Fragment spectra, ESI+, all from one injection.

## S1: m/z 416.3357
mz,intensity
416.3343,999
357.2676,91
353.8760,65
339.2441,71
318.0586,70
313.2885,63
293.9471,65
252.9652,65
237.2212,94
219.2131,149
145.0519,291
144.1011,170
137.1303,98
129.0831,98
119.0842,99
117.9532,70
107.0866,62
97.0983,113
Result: No confident formula. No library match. Retention 8.2 min.

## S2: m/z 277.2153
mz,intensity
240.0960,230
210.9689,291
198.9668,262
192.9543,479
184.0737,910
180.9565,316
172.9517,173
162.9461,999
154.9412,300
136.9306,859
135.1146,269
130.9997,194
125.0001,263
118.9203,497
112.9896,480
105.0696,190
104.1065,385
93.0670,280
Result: Fragments with one fitting formula: 105.0696 C8H9+. No confident formula. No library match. Retention 8.4 min.

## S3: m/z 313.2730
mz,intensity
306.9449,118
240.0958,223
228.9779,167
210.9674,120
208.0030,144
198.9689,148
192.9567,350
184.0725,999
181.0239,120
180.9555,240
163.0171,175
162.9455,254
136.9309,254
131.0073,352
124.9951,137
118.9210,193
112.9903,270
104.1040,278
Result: No confident formula. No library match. Retention 8.6 min.

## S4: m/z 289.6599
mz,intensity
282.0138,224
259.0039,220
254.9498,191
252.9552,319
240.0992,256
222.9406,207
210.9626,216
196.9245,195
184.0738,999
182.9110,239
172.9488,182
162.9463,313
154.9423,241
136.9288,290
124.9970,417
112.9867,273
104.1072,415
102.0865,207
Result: No confident formula. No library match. Retention 8.9 min.

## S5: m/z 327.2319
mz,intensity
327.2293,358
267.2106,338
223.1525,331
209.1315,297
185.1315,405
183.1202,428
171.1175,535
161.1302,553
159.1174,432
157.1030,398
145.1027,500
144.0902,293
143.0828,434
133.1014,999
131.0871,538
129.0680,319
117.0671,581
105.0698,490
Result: Losses from the precursor: C2H4O2 to 267.2106. Ion formula C22H31O2+; adduct and structure open. Retention 9.2 min.

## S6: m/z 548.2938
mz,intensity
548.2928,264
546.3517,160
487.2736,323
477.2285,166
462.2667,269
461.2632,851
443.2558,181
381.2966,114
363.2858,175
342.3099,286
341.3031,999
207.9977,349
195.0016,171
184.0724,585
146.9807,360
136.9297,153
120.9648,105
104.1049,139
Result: A weak lead: LPS 18:0, C24H48NO9P, [M+Na]+. Retention 9.3 min.

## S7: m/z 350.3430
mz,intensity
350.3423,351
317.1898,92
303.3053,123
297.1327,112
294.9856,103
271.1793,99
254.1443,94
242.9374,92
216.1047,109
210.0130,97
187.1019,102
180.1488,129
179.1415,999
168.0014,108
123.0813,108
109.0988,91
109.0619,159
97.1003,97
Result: Fragments with one fitting formula: 97.1003 C7H13+. Ranked ion formulas (unconfirmed): C23H44NO+, score 0.23. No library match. Retention 9.8 min.

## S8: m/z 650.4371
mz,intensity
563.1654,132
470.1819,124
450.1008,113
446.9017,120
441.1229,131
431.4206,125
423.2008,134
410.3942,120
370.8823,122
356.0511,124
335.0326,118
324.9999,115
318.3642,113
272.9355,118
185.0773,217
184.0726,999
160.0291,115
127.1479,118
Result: Probably PC 25:1;O, C33H64NO9P, as [M+H]+. Retention 10.0 min.

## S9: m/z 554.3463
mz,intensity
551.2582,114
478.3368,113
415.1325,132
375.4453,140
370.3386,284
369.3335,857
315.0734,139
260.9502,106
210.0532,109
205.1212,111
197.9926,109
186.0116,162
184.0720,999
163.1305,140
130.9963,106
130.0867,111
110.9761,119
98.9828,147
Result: Probably LPS 20:0, C26H52NO9P, as [M+H]+. This scan alone may not settle the call. Retention 10.1 min.

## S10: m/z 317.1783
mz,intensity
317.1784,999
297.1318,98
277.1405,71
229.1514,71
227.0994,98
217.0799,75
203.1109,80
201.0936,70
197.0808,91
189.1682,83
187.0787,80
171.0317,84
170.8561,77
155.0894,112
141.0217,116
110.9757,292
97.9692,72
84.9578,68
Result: No confident formula. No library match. Retention 10.4 min.

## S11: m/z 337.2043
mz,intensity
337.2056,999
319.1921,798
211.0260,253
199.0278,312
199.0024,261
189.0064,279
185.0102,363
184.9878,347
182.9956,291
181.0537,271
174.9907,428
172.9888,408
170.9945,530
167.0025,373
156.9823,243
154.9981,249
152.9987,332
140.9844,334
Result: Losses from the precursor: H2O to 319.1921. No confident formula. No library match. Retention 11.0 min.

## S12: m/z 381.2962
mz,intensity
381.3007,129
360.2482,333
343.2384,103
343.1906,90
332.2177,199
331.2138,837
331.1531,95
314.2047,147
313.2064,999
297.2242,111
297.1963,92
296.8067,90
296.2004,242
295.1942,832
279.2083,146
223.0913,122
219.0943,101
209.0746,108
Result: No confident formula. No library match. Retention 11.4 min.

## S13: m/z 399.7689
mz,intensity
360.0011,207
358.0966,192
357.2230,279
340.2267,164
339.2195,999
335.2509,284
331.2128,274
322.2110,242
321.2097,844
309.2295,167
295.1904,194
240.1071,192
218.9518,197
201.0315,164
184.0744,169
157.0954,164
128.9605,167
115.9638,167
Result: No confident formula. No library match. Retention 11.7 min.

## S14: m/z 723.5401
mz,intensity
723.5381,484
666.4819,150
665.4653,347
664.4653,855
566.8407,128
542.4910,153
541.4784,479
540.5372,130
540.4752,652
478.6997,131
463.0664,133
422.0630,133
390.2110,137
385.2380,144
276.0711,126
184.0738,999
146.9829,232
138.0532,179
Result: Losses from the precursor: C3H9N to 664.4653. Best ion formula, uncertain: C39H77N2NaO6P+. Retention 12.1 min.

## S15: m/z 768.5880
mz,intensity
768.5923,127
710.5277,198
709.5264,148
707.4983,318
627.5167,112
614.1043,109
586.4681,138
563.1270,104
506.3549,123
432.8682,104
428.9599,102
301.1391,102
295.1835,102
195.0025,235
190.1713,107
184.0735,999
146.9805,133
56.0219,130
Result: Best ion formula, uncertain: C44H83NO7P+. Retention 12.2 min.

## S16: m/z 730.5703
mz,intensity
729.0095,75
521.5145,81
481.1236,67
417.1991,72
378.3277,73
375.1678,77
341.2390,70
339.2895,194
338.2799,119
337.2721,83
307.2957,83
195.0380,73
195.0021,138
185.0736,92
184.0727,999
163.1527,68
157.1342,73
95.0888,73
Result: Best ion formula, uncertain: C41H81NO7P+. Class: Glycerophospholipids. Retention 12.2 min.

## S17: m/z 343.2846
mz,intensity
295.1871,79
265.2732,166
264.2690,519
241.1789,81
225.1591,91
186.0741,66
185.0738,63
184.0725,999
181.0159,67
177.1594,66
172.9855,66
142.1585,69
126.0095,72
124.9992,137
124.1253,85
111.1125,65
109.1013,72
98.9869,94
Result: Fragments with one fitting formula: 142.1585 C9H20N+, 109.1013 C8H13+. No confident formula. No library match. Retention 12.6 min.

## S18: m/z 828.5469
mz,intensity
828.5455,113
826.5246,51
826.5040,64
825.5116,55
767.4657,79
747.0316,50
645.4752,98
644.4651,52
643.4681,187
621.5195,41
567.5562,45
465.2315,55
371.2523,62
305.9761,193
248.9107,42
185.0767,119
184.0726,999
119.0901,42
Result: Probably PC 40:9, C48H78NO8P, as [M+H]+. This scan alone may not settle the call. Retention 12.7 min.

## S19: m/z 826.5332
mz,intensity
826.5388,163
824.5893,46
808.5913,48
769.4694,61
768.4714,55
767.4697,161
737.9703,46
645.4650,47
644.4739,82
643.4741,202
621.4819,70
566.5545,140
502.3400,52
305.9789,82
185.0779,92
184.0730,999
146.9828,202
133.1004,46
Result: Ion formula C46H78NNaO8P+; adduct and structure open. This scan alone may not settle the call. Retention 12.9 min.

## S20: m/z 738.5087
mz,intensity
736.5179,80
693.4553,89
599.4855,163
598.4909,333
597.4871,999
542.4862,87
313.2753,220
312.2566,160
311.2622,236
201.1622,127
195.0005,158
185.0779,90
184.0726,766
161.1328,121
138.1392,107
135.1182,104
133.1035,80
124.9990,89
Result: Losses from the precursor: C2H8NO4P to 597.4871. Best ion formula, uncertain: C41H73NO8P+. Class: Glycerophospholipids. Retention 12.9 min.

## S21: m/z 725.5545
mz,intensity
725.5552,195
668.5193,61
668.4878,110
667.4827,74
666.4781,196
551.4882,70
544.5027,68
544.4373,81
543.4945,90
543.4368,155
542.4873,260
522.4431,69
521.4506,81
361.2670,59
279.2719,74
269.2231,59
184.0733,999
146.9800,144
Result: Losses from the precursor: C3H9N to 666.4781. A weak lead: SM 36:4;O2, C41H77N2O6P, [M+H]+. Retention 12.9 min.

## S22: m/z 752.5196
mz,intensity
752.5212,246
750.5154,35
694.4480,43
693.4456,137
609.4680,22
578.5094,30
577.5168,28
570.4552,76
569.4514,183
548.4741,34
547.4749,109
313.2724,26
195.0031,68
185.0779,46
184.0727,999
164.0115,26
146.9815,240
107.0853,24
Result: Losses from the precursor: C3H9N to 693.4456. Best ion formula, uncertain: C42H75NO8P+. Retention 12.9 min.

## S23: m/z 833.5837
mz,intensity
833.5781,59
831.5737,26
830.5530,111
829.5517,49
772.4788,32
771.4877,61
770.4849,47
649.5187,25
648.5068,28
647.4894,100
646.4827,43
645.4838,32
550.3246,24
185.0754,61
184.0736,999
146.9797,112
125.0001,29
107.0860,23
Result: Best ion formula, uncertain: C47H82N2O8P+. Retention 13.2 min.

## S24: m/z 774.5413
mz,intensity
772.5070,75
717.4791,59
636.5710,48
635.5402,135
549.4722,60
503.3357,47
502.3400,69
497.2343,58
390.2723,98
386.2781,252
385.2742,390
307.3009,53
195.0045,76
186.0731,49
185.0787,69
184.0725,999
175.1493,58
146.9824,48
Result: Likely formula C45H76NO7P ([M+H]+, ion C45H77NO7P+). Class: Glycerophospholipids. Retention 13.4 min.

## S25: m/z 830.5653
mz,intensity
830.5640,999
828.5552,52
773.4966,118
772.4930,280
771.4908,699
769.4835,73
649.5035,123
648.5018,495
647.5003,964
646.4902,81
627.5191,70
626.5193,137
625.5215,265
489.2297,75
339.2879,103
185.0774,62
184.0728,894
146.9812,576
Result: Losses from the precursor: C3H9N to 771.4908. Best ion formula, uncertain: C46H82NNaO8P+. Class: Glycerophospholipids. Retention 13.4 min.

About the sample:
Sample origin: Mus musculus
Mass spectrometer: maXis
Preparation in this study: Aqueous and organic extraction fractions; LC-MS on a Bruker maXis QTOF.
Sample metadata: extract: aqueous
Dataset: Mouse dataset
Repository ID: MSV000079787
